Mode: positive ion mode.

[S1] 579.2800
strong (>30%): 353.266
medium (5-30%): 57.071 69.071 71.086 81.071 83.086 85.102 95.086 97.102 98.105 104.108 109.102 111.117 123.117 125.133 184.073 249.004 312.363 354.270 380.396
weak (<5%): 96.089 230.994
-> A weak lead: SQMG 16:0, C25H48O11S, [M+Na]+. This ion alone may not settle the call. RT 972 s.
Peak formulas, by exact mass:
  57.071: C4H9+
  69.071: C5H9+
  71.086: C5H11+
  81.071: C6H9+
  83.086: C6H11+
  85.102: C6H13+
  95.086: C7H11+
  97.102: C7H13+
  109.102: C8H13+
  111.117: C8H15+
  123.117: C9H15+
  125.133: C9H17+
  184.073: C9H12O4+•
  353.266: C19H38NaO4+

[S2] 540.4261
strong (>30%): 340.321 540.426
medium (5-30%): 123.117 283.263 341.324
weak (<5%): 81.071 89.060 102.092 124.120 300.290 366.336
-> Ion C31H58NO6+, likely [M+H]+ of C31H57NO6; structure open. Class: Fatty Acyls. RT 980 s.
Peak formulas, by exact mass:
  123.117: C9H15+
  283.263: C18H35O2+
  300.290: C18H38NO2+
  340.321: C21H42NO2+
  540.426: C31H58NO6+ precursor
Chance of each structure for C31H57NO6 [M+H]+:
  CCCCCCCCCCCCCCCC(=O)OCCN1C(C)(C)CC(OC(=O)CCC(=O)O)CC1(C)C (in silico), p=0.23
  other, p=0.77

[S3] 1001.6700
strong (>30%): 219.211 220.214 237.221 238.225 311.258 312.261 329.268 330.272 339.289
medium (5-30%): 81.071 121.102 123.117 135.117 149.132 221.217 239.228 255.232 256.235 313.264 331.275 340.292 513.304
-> Small ions: 149.132 C11H17+, 135.117 C10H15+, 123.117 C9H15+, 121.102 C9H13+, 81.071 C6H9+. No confident formula. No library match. RT 963 s.

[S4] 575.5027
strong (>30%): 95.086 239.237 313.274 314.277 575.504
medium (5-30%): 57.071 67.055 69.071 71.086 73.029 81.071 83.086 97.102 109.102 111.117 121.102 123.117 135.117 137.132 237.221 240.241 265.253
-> Tentative composition C37H67O4+. RT 968 s.
Peak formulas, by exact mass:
  57.071: C4H9+
  67.055: C5H7+
  69.071: C5H9+
  71.086: C5H11+
  73.029: C3H5O2+
  81.071: C6H9+
  83.086: C6H11+
  95.086: C7H11+
  97.102: C7H13+
  109.102: C8H13+
  111.117: C8H15+
  121.102: C9H13+
  123.117: C9H15+
  135.117: C10H15+
  137.132: C10H17+
  237.221: C16H29O+
  239.237: C16H31O+
  265.253: C18H33O+
  313.274: C19H37O3+
  575.504: C37H67O4+ precursor

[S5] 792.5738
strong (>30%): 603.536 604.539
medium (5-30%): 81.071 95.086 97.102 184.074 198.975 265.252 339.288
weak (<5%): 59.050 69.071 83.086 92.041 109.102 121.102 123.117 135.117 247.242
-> Tentative composition C42H83NO10P+. Class: Glycerophospholipids. RT 972 s.
Peak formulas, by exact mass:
  59.050: C3H7O+
  81.071: C6H9+
  83.086: C6H11+
  95.086: C7H11+
  97.102: C7H13+
  109.102: C8H13+
  121.102: C9H13+
  135.117: C10H15+
  184.074: C5H15NO4P+
  603.536: C39H71O4+

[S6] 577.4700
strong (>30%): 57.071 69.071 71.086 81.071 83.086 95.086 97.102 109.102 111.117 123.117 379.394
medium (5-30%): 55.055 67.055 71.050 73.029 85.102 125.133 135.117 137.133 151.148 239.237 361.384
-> Likely CC(O)CCCCCCCCCCCCCCCCCCCCCC(O)CCOC1OC(CO)C(O)C(O)C1O or a close isomer (C32H64O8, [M+H]+). Class: Fatty Acyls. RT 970 s.
Peak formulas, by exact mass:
  55.055: C4H7+
  57.071: C4H9+
  67.055: C5H7+
  69.071: C5H9+
  71.050: C4H7O+
  71.086: C5H11+
  73.029: C3H5O2+
  81.071: C6H9+
  83.086: C6H11+
  85.102: C6H13+
  95.086: C7H11+
  97.102: C7H13+
  109.102: C8H13+
  111.117: C8H15+
  123.117: C9H15+
  125.133: C9H17+
  135.117: C10H15+
  137.133: C10H17+
  151.148: C11H19+
  239.237: C16H31O+
  379.394: C26H51O+
Chance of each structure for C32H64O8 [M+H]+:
  CC(O)CCCCCCCCCCCCCCCCCCCCCC(O)CCOC1OC(CO)C(O)C(O)C1O, p=0.37
  other, p=0.63

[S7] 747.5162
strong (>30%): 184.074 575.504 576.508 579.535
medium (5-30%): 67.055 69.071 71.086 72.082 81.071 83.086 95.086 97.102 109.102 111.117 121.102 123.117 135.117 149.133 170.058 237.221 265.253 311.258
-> Small ions: 149.133 C11H17+, 135.117 C10H15+, 123.117 C9H15+, 121.102 C9H13+, 111.117 C8H15+, 109.102 C8H13+, 97.102 C7H13+, 95.086 C7H11+, 83.086 C6H11+, 81.071 C6H9+, 72.082 C4H10N+, 71.086 C5H11+, 69.071 C5H9+, 67.055 C5H7+. Candidate ion formulas, none certain: C40H76O10P+ (score 0.30, explains 97%); C42H71N2O9+ (score 0.16, explains 100%). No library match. RT 968 s.

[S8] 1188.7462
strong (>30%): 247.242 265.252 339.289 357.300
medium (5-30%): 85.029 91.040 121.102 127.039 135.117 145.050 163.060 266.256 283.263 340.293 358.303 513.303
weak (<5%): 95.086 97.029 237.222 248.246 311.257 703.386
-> Small ions: 135.117 C10H15+, 121.102 C9H13+, 91.040 C3H7O3+, 85.029 C4H5O2+. No confident formula. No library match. RT 964 s.

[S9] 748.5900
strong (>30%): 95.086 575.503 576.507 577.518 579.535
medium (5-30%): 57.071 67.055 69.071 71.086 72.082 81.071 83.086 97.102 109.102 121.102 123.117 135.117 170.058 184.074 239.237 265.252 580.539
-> Small ions: 135.117 C10H15+, 123.117 C9H15+, 121.102 C9H13+, 109.102 C8H13+, 97.102 C7H13+, 95.086 C7H11+, 83.086 C6H11+, 81.071 C6H9+, 72.082 C4H10N+, 71.086 C5H11+, 69.071 C5H9+, 67.055 C5H7+, 57.071 C4H9+. No confident formula. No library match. RT 976 s.

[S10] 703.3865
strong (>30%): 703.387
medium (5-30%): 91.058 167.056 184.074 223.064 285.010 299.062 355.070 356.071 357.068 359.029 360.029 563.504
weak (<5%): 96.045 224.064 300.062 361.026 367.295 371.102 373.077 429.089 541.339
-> Reads as siloxane background ion. RT 963 s.

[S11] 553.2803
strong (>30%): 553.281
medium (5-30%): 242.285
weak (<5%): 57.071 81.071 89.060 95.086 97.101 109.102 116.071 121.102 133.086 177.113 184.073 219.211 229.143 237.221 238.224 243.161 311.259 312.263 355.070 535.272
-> Precursor loses H2O to 535.272. Small ions: 121.102 C9H13+, 116.071 C5H10NO2+, 109.102 C8H13+, 97.101 C7H13+, 95.086 C7H11+, 89.060 C4H9O2+, 81.071 C6H9+, 57.071 C4H9+. No confident formula. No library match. RT 962 s.

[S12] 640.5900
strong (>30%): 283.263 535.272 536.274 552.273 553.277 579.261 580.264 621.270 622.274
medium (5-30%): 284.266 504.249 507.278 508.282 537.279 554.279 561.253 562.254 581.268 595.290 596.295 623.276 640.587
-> Tentative composition C39H78NO5+. Some main peaks are unassigned, so the spectrum may be mixed. RT 977 s.

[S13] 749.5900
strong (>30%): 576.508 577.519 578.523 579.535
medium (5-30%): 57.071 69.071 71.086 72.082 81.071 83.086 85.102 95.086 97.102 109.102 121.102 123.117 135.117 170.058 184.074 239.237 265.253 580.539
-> Small ions: 135.117 C10H15+, 123.117 C9H15+, 121.102 C9H13+, 109.102 C8H13+, 97.102 C7H13+, 95.086 C7H11+, 85.102 C6H13+, 83.086 C6H11+, 81.071 C6H9+, 72.082 C4H10N+, 71.086 C5H11+, 69.071 C5H9+, 57.071 C4H9+. No confident formula. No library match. RT 977 s.

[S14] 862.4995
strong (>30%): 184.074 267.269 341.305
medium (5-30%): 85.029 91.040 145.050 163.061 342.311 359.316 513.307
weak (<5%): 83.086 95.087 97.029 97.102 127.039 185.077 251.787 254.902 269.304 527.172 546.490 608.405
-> Small ions: 91.040 C3H7O3+, 85.029 C4H5O2+. No confident formula. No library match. RT 973 s.

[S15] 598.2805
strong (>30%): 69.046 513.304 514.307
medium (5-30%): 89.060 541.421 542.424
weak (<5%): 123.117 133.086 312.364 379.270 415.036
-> Small ions: 89.060 C4H9O2+, 69.046 C3H5N2+. No confident formula. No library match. RT 970 s.

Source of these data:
Species: Nostoc punctiforme
Acquired on: Q Exactive
Preparation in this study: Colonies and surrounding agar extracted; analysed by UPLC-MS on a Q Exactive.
This injection: genotype: wild type; strain: ATCC 29133 (PCC 73102); extract: colony and surrounding agar
Data set: Nostoc punctiforme ATCC 29133
